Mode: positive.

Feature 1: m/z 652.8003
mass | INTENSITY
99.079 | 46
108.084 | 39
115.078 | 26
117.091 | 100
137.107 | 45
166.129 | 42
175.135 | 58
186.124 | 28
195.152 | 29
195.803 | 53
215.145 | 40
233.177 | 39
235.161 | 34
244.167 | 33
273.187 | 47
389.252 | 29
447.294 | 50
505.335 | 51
Fragments with one fitting formula: 117.091 C6H13O2+. tR 9.5 min.

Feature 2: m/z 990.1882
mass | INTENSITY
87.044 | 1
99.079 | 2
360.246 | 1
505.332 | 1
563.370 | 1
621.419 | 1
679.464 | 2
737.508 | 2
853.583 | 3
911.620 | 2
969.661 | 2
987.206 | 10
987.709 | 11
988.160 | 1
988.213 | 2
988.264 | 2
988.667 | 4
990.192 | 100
Fragments with one fitting formula: 87.044 C4H7O2+. tR 9.6 min.

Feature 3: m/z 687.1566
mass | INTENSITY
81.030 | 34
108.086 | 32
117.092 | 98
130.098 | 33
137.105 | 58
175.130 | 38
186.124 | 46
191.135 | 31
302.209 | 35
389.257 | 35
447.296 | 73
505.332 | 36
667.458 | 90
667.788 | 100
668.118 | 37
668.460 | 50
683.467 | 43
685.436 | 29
Fragments with one fitting formula: 130.098 C5H12N3O+, 117.092 C6H13O2+. tR 9.6 min.
